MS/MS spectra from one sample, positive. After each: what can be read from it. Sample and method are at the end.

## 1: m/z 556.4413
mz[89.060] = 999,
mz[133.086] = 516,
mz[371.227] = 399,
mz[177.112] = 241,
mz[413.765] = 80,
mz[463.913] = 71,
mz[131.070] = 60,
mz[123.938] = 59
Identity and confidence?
[M+NH4]+ of C28H58O9; probably Octaethylene glycol monododecyl ether, CCCCCCCCCCCCOCCOCCOCCOCCOCCOCCOCCOCCO or a near isomer. Class: Organooxygen compounds. Retention time: 7.8 min.
Chance of each structure for C28H58O9 [M+NH4]+: 74% Octaethylene glycol monododecyl ether, CCCCCCCCCCCCOCCOCCOCCOCCOCCOCCOCCOCCO | 26% not listed
Peak assignments: m/z 371.227 C16H35O9+ loss of C12H27N | m/z 177.112 C8H17O4+ | m/z 133.086 C6H13O3+ | m/z 131.070 C6H11O3+ | m/z 89.060 C4H9O2+

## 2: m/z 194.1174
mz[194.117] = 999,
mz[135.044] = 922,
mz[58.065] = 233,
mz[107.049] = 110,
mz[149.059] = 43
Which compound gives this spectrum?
Tentatively (4-carboxyphenyl)methyl-trimethylazanium, C[N+](C)(C)Cc1ccc(C(=O)O)cc1 (C11H16NO2, [M]+). Retention time: 8.0 min.
Chance of each structure for C11H16NO2 [M]+: 58% (4-carboxyphenyl)methyl-trimethylazanium, C[N+](C)(C)Cc1ccc(C(=O)O)cc1 | 6% (3-carboxyphenyl)methyl-trimethylazanium, C[N+](C)(C)Cc1cccc(C(=O)O)c1 | 36% not listed
Peak assignments: m/z 194.117 C11H16NO2+ precursor | m/z 149.059 C9H9O2+ loss of C2H7N | m/z 135.044 C8H7O2+ loss of C3H9N | m/z 107.049 C7H7O+ loss of C4H9NO | m/z 58.065 C3H8N+ loss of C8H8O2

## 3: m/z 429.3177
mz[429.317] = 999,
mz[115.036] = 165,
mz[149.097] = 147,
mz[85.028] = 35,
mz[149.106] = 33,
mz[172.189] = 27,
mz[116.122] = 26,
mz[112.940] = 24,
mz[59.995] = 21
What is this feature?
Ion formula probably C22H46NaO6+. A better scan would help confirm this. Retention time: 7.8 min.
Peak assignments: m/z 429.317 C22H46NaO6+ precursor | m/z 149.097 C10H13O+ | m/z 115.036 C3H8NaO3+ | m/z 85.028 C4H5O2+

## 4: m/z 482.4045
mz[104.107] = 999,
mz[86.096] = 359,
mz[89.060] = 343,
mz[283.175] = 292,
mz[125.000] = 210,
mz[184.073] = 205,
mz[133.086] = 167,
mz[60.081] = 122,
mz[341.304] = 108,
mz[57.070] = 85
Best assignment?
Ion formula probably C25H56NO7+. Retention time: 8.3 min.
Peak assignments: m/z 283.175 C12H27O7+ loss of C13H29N | m/z 57.070 C4H9+

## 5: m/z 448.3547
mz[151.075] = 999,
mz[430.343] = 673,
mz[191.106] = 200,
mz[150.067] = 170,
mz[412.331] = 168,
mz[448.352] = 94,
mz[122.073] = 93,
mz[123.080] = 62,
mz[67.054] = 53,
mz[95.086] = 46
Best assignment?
Low-mass fragments fit 123.080 C8H11O+, 67.054 C5H7+. Ranked ion formulas (unconfirmed): C24H51NO4P+ 0.47. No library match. Retention time: 8.1 min.

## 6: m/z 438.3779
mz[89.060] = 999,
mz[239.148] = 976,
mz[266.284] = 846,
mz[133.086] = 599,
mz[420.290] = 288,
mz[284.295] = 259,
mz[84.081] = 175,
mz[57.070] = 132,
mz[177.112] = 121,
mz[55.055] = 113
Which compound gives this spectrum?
Ion C23H52NO6+, likely [M+NH4]+ of C23H48O6; structure open. Class: Organooxygen compounds. Retention time: 8.2 min.
Chance of each structure for C23H48O6 [M+NH4]+: 12% CCCCCCCCCCCC(C)OCCOCCOCCOCCOCCO (in silico) | 11% 2-[2-[2-[2-(2-tridecoxyethoxy)ethoxy]ethoxy]ethoxy]ethanol, CCCCCCCCCCCCCOCCOCCOCCOCCOCCO | 77% not listed
Peak assignments: m/z 239.148 C10H23O6+ loss of C13H29N | m/z 57.070 C4H9+ | m/z 55.055 C4H7+

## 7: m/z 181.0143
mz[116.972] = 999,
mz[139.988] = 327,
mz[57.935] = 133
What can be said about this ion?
Reads as inorganic or metal-containing ion. Retention time: 8.1 min.

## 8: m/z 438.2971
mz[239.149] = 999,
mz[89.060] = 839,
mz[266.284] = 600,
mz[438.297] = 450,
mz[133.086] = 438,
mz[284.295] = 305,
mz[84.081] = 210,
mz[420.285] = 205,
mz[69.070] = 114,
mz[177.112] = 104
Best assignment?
Ion formula probably C21H45NO6P+. Retention time: 8.2 min.
Peak assignments: m/z 438.297 C21H45NO6P+ precursor | m/z 284.295 C18H38NO+ loss of C3H7O5P | m/z 266.284 C18H36N+ loss of C3H9O6P | m/z 84.081 C5H10N+ | m/z 69.070 C5H9+

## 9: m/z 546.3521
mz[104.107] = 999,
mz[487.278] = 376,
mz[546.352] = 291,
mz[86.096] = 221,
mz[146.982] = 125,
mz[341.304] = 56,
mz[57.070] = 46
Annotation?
Ion C26H54NNaO7P+, likely [M+Na]+ of C26H54NO7P; structure open. Class: Glycerophospholipids. Retention time: 7.9 min.
Peak assignments: m/z 546.352 C26H54NNaO7P+ precursor | m/z 487.278 C23H45NaO7P+ loss of C3H9N | m/z 341.304 C21H41O3+ | m/z 146.982 C2H5NaO4P+ | m/z 104.107 C5H14NO+ | m/z 86.096 C5H12N+ | m/z 57.070 C4H9+

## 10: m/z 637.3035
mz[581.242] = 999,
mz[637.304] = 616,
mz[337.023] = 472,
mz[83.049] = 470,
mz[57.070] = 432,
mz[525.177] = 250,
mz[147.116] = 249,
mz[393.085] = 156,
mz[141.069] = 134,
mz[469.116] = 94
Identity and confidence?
Ion formula probably C33H51O8P2+. Retention time: 8.3 min.
Peak assignments: m/z 637.304 C33H51O8P2+ precursor | m/z 581.242 C29H43O8P2+ loss of C4H8 | m/z 525.177 C25H35O8P2+ loss of C8H16 | m/z 469.116 C21H27O8P2+ loss of C12H24 | m/z 393.085 C15H23O8P2+ | m/z 337.023 C11H15O8P2+ | m/z 147.116 C11H15+ | m/z 141.069 C11H9+ | m/z 83.049 C5H7O+ | m/z 57.070 C4H9+

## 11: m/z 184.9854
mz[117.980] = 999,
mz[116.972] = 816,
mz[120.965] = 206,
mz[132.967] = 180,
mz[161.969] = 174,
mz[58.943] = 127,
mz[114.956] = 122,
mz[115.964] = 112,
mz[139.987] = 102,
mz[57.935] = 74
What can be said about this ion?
Reads as inorganic or metal-containing ion. Retention time: 8.0 min.

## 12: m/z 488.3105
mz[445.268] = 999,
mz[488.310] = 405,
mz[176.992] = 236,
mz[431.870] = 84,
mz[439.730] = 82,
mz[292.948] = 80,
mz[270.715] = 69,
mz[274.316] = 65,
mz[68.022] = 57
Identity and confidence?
A weak lead: LPE O-18:1, C23H48NO6P, [M+Na]+. Retention time: 8.1 min.
Peak assignments: m/z 488.310 C23H48NNaO6P+ precursor | m/z 445.268 C21H43NaO6P+ loss of C2H5N | m/z 176.992 C3H7NaO5P+

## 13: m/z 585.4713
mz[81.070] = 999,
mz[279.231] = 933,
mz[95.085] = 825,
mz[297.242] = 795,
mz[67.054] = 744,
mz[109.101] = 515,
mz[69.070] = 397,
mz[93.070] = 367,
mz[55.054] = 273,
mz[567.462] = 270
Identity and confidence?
Ion formula probably C34H65O7+. Retention time: 8.2 min.
Peak assignments: m/z 567.462 C34H63O6+ loss of H2O | m/z 297.242 C18H33O3+ | m/z 279.231 C18H31O2+ | m/z 109.101 C8H13+ | m/z 95.085 C7H11+ | m/z 93.070 C7H9+ | m/z 81.070 C6H9+ | m/z 69.070 C5H9+ | m/z 67.054 C5H7+ | m/z 55.054 C4H7+

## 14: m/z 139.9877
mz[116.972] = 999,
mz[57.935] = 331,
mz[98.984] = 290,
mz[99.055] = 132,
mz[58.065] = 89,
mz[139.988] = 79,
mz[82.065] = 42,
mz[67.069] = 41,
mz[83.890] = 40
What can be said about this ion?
Reads as inorganic or metal-containing ion. A better scan would help confirm this. Retention time: 8.1 min.

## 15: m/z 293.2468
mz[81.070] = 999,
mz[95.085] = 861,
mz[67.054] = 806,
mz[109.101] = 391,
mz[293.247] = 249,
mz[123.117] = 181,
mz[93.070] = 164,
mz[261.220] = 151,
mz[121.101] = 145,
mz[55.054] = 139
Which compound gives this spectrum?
A weak lead: FA 18:3 methyl ester, C19H32O2, [M+H]+. Retention time: 7.7 min.
Peak assignments: m/z 293.247 C19H33O2+ precursor | m/z 261.220 C18H29O+ loss of CH4O | m/z 123.117 C9H15+ loss of C10H18O2 | m/z 121.101 C9H13+ loss of C10H20O2 | m/z 109.101 C8H13+ loss of C11H20O2 | m/z 95.085 C7H11+ loss of C12H22O2 | m/z 93.070 C7H9+ | m/z 81.070 C6H9+ | m/z 67.054 C5H7+ | m/z 55.054 C4H7+

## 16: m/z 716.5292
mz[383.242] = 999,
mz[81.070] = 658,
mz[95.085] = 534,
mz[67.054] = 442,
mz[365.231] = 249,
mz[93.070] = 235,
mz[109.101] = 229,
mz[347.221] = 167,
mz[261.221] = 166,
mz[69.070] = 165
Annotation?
Ion formula probably C39H74NO10+. Retention time: 7.7 min.
Peak assignments: m/z 383.242 C21H35O6+ | m/z 365.231 C21H33O5+ | m/z 347.221 C21H31O4+ | m/z 261.221 C18H29O+ | m/z 109.101 C8H13+ | m/z 95.085 C7H11+ | m/z 93.070 C7H9+ | m/z 81.070 C6H9+ | m/z 69.070 C5H9+ | m/z 67.054 C5H7+

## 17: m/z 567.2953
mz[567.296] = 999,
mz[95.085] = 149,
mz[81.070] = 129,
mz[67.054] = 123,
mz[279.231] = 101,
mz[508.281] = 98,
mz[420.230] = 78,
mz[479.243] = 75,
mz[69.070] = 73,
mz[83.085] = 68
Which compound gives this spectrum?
Ranked ion formulas (unconfirmed): C33H43O8+ 0.74. Under C33H43O8+: peaks explained: 479.243 C29H35O6+, 279.231 C18H31O2+, 95.085 C7H11+, 83.085 C6H11+, 81.070 C6H9+, 69.070 C5H9+, 67.054 C5H7+. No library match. Retention time: 7.7 min.

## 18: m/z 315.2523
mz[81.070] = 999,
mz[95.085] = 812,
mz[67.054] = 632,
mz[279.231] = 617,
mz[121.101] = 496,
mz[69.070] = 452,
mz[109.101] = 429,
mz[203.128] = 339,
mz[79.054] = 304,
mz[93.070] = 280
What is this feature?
A weak lead: FA 18:1;O2, C18H34O4, [M+H]+. Retention time: 7.9 min.
Peak assignments: m/z 279.231 C18H31O2+ loss of 2 H2O | m/z 203.128 C10H19O4+ loss of C8H16 | m/z 121.101 C9H13+ loss of C9H22O4 | m/z 109.101 C8H13+ | m/z 95.085 C7H11+ | m/z 93.070 C7H9+ | m/z 81.070 C6H9+ | m/z 79.054 C6H7+ | m/z 69.070 C5H9+ | m/z 67.054 C5H7+

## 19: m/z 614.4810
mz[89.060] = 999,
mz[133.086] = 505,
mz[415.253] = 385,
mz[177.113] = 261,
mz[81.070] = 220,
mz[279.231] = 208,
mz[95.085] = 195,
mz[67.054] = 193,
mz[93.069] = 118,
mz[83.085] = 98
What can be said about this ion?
Ion C31H68NO10+, likely [M+NH4]+ of C31H64O10; structure open. Class: Organooxygen compounds. A better scan would help confirm this. Retention time: 8.2 min.
Chance of each structure for C31H64O10 [M+NH4]+: 37% CCCCOCC(C)OCC(C)OCC(C)OCC(C)OCC(C)OCC(C)OCC(C)OCC(C)OCC(C)O | 7% CCCCOC(C)COC(C)COC(C)COC(C)COC(C)COC(C)COC(C)COC(C)COC(C)CO | 56% not listed
Peak assignments: m/z 415.253 C18H39O10+ loss of C13H29N | m/z 279.231 C18H31O2+ | m/z 177.113 C8H17O4+ | m/z 133.086 C6H13O3+ | m/z 95.085 C7H11+ | m/z 93.069 C7H9+ | m/z 89.060 C4H9O2+ | m/z 83.085 C6H11+ | m/z 81.070 C6H9+ | m/z 67.054 C5H7+

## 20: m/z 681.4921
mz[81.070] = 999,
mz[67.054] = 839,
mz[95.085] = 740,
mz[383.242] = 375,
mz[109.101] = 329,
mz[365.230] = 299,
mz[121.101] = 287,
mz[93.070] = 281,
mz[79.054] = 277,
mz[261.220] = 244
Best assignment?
Ranked ion formulas (unconfirmed): C39H69O9+ 0.85. If right, neutral C39H68O9, [M+H]+. Under C39H69O9+: fragments: 383.242 C21H35O6+, 365.230 C21H33O5+, 261.220 C18H29O+, 121.101 C9H13+, 109.101 C8H13+, 95.085 C7H11+, 93.070 C7H9+, 81.070 C6H9+, 79.054 C6H7+, 67.054 C5H7+. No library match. Retention time: 7.7 min.

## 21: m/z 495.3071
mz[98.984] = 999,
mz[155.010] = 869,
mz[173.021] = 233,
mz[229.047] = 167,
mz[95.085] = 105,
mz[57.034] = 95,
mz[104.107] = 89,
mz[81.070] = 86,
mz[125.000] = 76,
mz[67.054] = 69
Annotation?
Ion C24H48O8P+, likely [M+H]+ of C24H47O8P; structure open. Class: Glycerophospholipids. Retention time: 7.7 min.
Peak assignments: m/z 229.047 C6H14O7P+ | m/z 173.021 C3H10O6P+ | m/z 155.010 C3H8O5P+ | m/z 125.000 C2H6O4P+ | m/z 98.984 H4O4P+ | m/z 95.085 C7H11+ | m/z 81.070 C6H9+ | m/z 67.054 C5H7+ | m/z 57.034 C3H5O+

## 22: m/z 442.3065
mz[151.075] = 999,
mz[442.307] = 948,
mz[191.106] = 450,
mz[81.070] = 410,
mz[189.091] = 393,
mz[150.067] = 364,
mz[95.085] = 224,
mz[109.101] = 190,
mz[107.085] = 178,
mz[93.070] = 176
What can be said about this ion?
Ranked ion formulas (unconfirmed): C26H40N3O3+ 0.80. If right, neutral C26H39N3O3, [M+H]+. Under C26H40N3O3+: peaks explained: 191.106 C12H15O2+, 189.091 C12H13O2+, 151.075 C9H11O2+, 109.101 C8H13+, 107.085 C8H11+, 95.085 C7H11+, 93.070 C7H9+, 81.070 C6H9+. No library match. Retention time: 8.0 min.

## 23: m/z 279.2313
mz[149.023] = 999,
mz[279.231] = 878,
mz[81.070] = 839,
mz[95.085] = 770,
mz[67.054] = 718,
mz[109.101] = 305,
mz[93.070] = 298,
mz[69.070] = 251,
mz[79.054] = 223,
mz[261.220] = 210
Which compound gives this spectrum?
Composition C18H31O2+; not identified further. Class: Fatty Acyls. May be an in-source fragment. Retention time: 7.9 min.
Peak assignments: m/z 279.231 C18H31O2+ precursor | m/z 261.220 C18H29O+ loss of H2O | m/z 109.101 C8H13+ loss of C10H18O2 | m/z 95.085 C7H11+ loss of C11H20O2 | m/z 93.070 C7H9+ loss of C11H22O2 | m/z 81.070 C6H9+ loss of C12H22O2 | m/z 79.054 C6H7+ | m/z 69.070 C5H9+ | m/z 67.054 C5H7+

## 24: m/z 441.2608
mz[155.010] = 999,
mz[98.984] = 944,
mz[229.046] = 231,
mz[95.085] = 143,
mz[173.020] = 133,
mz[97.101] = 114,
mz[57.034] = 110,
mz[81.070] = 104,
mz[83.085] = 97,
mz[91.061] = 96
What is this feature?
A weak lead: LPG O-14:1, C20H41O8P, [M+H]+. Retention time: 8.3 min.
Peak assignments: m/z 229.046 C6H14O7P+ | m/z 173.020 C3H10O6P+ | m/z 155.010 C3H8O5P+ | m/z 98.984 H4O4P+ | m/z 97.101 C7H13+ | m/z 95.085 C7H11+ | m/z 83.085 C6H11+ | m/z 81.070 C6H9+ | m/z 57.034 C3H5O+

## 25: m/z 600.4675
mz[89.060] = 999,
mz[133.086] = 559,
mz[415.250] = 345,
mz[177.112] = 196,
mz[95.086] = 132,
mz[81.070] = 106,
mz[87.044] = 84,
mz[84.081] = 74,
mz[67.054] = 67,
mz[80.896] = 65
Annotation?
[M+NH4]+ of C30H62O10; probably Polidocanol, CCCCCCCCCCCCOCCOCCOCCOCCOCCOCCOCCOCCOCCO or a near isomer. Class: Organooxygen compounds. Retention time: 7.9 min.
Chance of each structure for C30H62O10 [M+NH4]+: 83% Polidocanol, CCCCCCCCCCCCOCCOCCOCCOCCOCCOCCOCCOCCOCCO | 17% not listed
Peak assignments: m/z 177.112 C8H17O4+ | m/z 133.086 C6H13O3+ | m/z 95.086 C7H11+ | m/z 89.060 C4H9O2+ | m/z 87.044 C4H7O2+ | m/z 81.070 C6H9+ | m/z 67.054 C5H7+

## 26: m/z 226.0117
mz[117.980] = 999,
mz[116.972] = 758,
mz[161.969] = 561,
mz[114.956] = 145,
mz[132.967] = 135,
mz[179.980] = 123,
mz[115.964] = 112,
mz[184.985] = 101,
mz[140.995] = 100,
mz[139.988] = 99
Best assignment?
Reads as inorganic or metal-containing ion. Retention time: 8.1 min.

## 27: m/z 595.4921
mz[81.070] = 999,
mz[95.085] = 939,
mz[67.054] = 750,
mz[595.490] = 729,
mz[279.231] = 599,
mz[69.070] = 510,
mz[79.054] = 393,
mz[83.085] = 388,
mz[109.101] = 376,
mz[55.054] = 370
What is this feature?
Ion formula probably C36H67O6+. Retention time: 8.0 min.
Peak assignments: m/z 595.490 C36H67O6+ precursor | m/z 279.231 C18H31O2+ | m/z 109.101 C8H13+ | m/z 95.085 C7H11+ | m/z 83.085 C6H11+ | m/z 81.070 C6H9+ | m/z 79.054 C6H7+ | m/z 69.070 C5H9+ | m/z 67.054 C5H7+ | m/z 55.054 C4H7+

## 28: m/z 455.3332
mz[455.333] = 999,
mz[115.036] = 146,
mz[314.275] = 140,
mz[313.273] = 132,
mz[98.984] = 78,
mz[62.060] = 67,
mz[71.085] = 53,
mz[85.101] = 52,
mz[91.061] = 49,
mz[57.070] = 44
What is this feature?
Ion C24H48NaO6+, likely [M+Na]+ of C24H48O6; structure open. Retention time: 8.1 min.
Chance of each structure for C24H48O6 [M+Na]+: 6% 3-(2,3-Dihydroxypropoxy)-2-hydroxypropyl stearate, CCCCCCCCCCCCCCCCCC(=O)OCC(O)COCC(O)CO | 5% CCCCCCCCCCCCCCCCCC(=O)OC(CO)COCC(O)CO | 4% CC(C)CCCCCCCCCCCCCCC(=O)OCC(O)COCC(O)CO | 4% [2-(2,3-dihydroxypropoxy)-3-hydroxypropyl] octadecanoate, CCCCCCCCCCCCCCCCCC(=O)OCC(CO)OCC(O)CO | 81% not listed
Peak assignments: m/z 455.333 C24H48NaO6+ precursor | m/z 313.273 C19H37O3+ loss of C5H11NaO3 | m/z 115.036 C3H8NaO3+ | m/z 85.101 C6H13+ | m/z 71.085 C5H11+ | m/z 57.070 C4H9+

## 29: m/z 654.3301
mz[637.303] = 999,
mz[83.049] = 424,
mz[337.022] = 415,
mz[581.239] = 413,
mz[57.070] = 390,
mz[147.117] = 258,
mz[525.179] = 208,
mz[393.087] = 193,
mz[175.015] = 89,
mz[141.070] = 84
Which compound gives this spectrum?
Tentatively CC(C)(C)c1ccc(OP2(=O)OCC3(CO2)COP(=O)(Oc2ccc(C(C)(C)C)cc2C(C)(C)C)OC3)c(C(C)(C)C)c1 (C33H50O8P2, [M+NH4]+). Retention time: 8.3 min.
Chance of each structure for C33H50O8P2 [M+NH4]+: 51% CC(C)(C)c1ccc(OP2(=O)OCC3(CO2)COP(=O)(Oc2ccc(C(C)(C)C)cc2C(C)(C)C)OC3)c(C(C)(C)C)c1 | 49% not listed
Peak assignments: m/z 637.303 C33H51O8P2+ loss of NH3 | m/z 525.179 C25H35O8P2+ loss of C8H19N | m/z 393.087 C15H23O8P2+ | m/z 337.022 C11H15O8P2+ | m/z 175.015 C6H8O4P+ | m/z 147.117 C11H15+ | m/z 141.070 C11H9+ | m/z 83.049 C5H7O+ | m/z 57.070 C4H9+

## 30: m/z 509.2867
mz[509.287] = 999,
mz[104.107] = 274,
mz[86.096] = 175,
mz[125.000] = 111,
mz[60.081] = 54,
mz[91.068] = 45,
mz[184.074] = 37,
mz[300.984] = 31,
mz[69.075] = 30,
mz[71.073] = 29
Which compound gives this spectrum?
Low-mass fragments fit 104.107 C5H14NO+, 86.096 C5H12N+, 60.081 C3H10N+. Often a marker: 104.107 (choline); isomers are possible. Formula: undetermined. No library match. Retention time: 8.1 min.

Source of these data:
Organism: Mus musculus
Instrument: Q Exactive
Genotype: Baat knockout
Extract: 70% methanol
Material: feces
Dataset: BAAT knockout mouse metabolome
